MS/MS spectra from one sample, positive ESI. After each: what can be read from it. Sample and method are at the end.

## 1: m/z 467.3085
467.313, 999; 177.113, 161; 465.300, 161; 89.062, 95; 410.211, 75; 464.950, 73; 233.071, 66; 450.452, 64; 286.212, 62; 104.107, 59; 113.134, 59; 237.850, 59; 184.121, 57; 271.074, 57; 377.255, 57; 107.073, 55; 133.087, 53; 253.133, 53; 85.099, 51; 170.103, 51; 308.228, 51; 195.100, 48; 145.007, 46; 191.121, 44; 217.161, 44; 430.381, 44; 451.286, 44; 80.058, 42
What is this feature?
Low-mass fragments fit 170.103 C6H12N5O+, 104.107 C5H14NO+. Often a marker: 104.107 (choline); isomers are possible. It comes off at 7.0 min.

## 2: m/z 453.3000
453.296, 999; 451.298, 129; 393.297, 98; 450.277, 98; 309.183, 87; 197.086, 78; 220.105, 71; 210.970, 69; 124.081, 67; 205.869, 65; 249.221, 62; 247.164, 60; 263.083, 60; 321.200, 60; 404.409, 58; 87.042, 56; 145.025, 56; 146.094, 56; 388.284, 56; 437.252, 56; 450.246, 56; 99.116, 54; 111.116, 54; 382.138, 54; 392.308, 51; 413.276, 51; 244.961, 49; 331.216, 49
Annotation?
Best ion formula, uncertain: C29H41O4+. It comes off at 6.5 min.

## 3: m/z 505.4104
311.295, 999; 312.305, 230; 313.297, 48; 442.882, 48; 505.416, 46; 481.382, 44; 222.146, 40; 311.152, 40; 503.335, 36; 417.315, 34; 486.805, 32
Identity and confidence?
Candidate ion formulas, none certain: C28H57O7+ 0.21. It comes off at 8.0 min.

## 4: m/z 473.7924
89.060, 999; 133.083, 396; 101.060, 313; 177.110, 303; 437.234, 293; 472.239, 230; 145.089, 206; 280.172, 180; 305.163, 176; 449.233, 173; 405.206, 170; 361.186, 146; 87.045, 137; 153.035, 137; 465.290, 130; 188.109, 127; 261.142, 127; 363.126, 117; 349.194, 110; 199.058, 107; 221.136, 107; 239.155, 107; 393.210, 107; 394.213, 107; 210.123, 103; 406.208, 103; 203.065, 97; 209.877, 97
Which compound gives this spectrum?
Low-mass fragments fit 101.060 C5H9O2+, 89.060 C4H9O2+, 87.045 C4H7O2+. Often a marker: 89.060 (polyethylene glycol unit); isomers are possible. It comes off at 3.1 min.

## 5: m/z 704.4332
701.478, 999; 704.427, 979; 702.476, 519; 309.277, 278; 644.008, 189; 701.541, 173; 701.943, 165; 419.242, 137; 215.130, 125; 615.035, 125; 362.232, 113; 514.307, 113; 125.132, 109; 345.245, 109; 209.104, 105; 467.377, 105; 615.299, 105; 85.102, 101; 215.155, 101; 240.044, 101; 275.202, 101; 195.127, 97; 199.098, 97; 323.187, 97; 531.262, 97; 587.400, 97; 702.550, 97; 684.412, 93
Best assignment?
Low-mass fragments fit 125.132 C9H17+, 85.102 C6H13+. It comes off at 7.4 min.
